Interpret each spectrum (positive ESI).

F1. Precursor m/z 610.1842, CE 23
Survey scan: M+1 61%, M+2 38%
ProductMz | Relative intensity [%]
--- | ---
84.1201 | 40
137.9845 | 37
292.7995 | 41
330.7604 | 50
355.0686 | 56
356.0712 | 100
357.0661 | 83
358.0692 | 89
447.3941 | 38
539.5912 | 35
Reads as siloxane background ion. This scan alone may not settle the call. Eluted at 1647 s.

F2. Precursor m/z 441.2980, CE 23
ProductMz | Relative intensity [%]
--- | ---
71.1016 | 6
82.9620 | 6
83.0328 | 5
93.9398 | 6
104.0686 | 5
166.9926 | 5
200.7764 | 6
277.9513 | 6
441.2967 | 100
Best ion formula, uncertain: C26H42NaO4+. This ion alone may not settle the call. The spectrum may be mixed. Eluted at 1647 s.

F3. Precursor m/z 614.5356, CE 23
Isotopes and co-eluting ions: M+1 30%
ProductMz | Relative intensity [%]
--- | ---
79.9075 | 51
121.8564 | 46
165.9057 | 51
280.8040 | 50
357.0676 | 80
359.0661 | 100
Best ion formula, uncertain: C36H72NO6+. This scan alone may not settle the call. Much of the strong signal is not assigned to this ion. Eluted at 1648 s.

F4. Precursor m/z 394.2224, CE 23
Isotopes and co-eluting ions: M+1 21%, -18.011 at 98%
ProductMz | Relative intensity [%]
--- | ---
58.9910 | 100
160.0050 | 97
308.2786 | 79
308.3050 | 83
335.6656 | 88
Best ion formula, uncertain: C21H32NO6+. This scan alone may not settle the call. Eluted at 1648 s.

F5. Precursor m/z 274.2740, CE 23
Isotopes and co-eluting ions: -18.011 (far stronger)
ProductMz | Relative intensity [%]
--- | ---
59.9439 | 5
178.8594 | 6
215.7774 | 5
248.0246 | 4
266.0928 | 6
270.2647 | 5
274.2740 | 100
Best ion formula, uncertain: C16H36NO2+. Eluted at 1648 s.

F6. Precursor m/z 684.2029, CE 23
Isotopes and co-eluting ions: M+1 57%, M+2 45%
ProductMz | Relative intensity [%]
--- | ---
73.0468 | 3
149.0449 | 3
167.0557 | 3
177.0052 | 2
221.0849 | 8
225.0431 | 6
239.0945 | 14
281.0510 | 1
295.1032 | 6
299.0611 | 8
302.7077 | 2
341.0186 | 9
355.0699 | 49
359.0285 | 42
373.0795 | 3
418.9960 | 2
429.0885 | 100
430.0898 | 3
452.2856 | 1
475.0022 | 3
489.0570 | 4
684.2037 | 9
Reads as siloxane background ion. Eluted at 1648 s.

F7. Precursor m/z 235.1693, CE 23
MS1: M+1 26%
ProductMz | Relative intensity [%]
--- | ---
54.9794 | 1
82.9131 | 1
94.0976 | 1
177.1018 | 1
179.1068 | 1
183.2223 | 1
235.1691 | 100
Ion formula C15H23O2+; adduct and structure open. This scan alone may not settle the call. Eluted at 1649 s.

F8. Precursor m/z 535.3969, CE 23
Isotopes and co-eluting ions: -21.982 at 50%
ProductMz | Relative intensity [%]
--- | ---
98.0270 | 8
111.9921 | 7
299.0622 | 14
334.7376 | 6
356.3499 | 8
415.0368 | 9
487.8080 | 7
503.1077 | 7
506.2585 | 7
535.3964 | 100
Best ion formula, uncertain: C30H56NaO6+. This ion alone may not settle the call. Eluted at 1649 s.

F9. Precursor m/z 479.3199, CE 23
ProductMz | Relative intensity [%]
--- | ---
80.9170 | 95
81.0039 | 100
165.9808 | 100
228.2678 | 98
Best ion formula, uncertain: C27H44NO6+. The selected precursor is its M+1 isotope peak. The spectrum may be mixed. Eluted at 1649 s.

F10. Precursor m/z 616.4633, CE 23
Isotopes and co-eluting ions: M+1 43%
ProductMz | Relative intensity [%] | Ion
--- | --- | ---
89.0596 | 100 | C4H9O2+
133.0861 | 74 | C6H13O3+
173.1315 | 59 | C13H17+
219.1251 | 55 | C13H17NO2+•
360.7892 | 56 | 
448.4279 | 55 | 
451.0183 | 49 | 
461.8836 | 58 | 
Best ion formula, uncertain: C30H66NO11+. Eluted at 1649 s.

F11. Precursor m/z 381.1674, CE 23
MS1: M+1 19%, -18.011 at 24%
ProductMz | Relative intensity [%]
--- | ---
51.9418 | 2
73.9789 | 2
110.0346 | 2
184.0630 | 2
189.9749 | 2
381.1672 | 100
Best ion formula, uncertain: C21H26NaO5+. This ion alone may not settle the call. Eluted at 1650 s.

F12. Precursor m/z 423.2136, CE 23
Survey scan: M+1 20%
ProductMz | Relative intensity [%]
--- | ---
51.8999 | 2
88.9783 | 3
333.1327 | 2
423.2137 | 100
Best ion formula, uncertain: C24H32NaO5+. This ion alone may not settle the call. Eluted at 1650 s.

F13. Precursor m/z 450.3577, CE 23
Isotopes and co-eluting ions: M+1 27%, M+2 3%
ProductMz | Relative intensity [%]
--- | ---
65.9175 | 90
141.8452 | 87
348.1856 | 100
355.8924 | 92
Best ion formula, uncertain: C27H48NO4+. Much of the strong signal is not assigned to this ion. Eluted at 1651 s.

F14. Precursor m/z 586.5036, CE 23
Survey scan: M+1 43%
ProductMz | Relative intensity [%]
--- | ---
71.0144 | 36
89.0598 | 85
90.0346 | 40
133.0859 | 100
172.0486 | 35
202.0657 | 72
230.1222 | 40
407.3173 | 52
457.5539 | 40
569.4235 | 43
Ion formula C34H68NO6+; adduct and structure open. This scan alone may not settle the call. Eluted at 1651 s.

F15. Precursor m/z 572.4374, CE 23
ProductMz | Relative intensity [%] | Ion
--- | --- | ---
79.9924 | 56 | 
89.0597 | 68 | C4H9O2+
133.0856 | 100 | C6H13O3+
177.1121 | 42 | C8H17O4+
229.2160 | 53 | C14H29O2+
277.1125 | 45 | 
277.1328 | 41 | 
300.7564 | 43 | 
442.1611 | 46 | 
448.8723 | 44 | 
555.4110 | 67 | C28H59O10+ loss of NH3
Best ion formula, uncertain: C28H62NO10+. Eluted at 1651 s.
Possible structures for C28H58O10 [M+NH4]+ (probability): CCCCCCCCCCOCCOCCOCCOCCOCCOCCOCCOCCOCCO: 0.20; something else: 0.80

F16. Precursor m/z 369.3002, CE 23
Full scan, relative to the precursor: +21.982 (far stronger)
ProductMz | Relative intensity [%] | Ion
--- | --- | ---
57.0698 | 8 | C4H9+
76.0201 | 4 | 
81.0698 | 6 | C6H9+
99.0806 | 4 | C6H11O+
104.9301 | 4 | 
126.8869 | 4 | 
127.1117 | 31 | C8H15O+
225.1842 | 4 | C14H25O2+
243.1950 | 4 | C14H27O3+
253.2149 | 3 | 
259.2296 | 4 | 
279.2808 | 4 | 
293.0007 | 4 | 
313.3578 | 3 | 
327.0786 | 6 | 
369.2998 | 100 | C22H41O4+ (precursor)
Best ion formula, uncertain: C22H41O4+. Eluted at 1652 s.
Possible structures for C22H40O4 [M+H]+ (probability): (4-octanoyloxycyclohexyl) octanoate, CCCCCCCC(=O)OC1CCC(OC(=O)CCCCCCC)CC1: 0.09; [2-(2-methylheptanoyloxy)cyclohexyl] 2-methylheptanoate, CCCCCC(C)C(=O)OC1CCCCC1OC(=O)C(C)CCCCC: 0.05; [(1R,2R)-2-octanoyloxycyclohexyl] octanoate, CCCCCCCC(=O)OC1CCCCC1OC(=O)CCCCCCC: 0.04; something else: 0.82

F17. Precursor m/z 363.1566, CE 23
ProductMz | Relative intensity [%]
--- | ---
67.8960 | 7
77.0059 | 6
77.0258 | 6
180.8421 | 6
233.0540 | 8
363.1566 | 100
Best ion formula, uncertain: C21H24NaO4+. This ion alone may not settle the call. Eluted at 1654 s.

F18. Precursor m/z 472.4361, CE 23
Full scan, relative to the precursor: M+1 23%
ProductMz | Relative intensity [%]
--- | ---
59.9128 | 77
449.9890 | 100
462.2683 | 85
Best ion formula, uncertain: C28H58NO4+. This scan alone may not settle the call. Eluted at 1654 s.

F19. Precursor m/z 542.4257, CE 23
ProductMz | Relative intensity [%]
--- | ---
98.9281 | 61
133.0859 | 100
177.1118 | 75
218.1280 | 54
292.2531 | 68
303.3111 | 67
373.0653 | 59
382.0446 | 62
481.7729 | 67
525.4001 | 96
Ion formula C27H60NO9+; adduct and structure open. This scan alone may not settle the call. Eluted at 1654 s.

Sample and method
Organism: Homo sapiens
MS platform: Thermo Orbitrap Exploris 240
Time: 48 hours post infection
Treatment: HCMV infection (TB40/E-GFP)
Strain: HFF-hTERT fibroblasts
Material: cultured fibroblast cells
This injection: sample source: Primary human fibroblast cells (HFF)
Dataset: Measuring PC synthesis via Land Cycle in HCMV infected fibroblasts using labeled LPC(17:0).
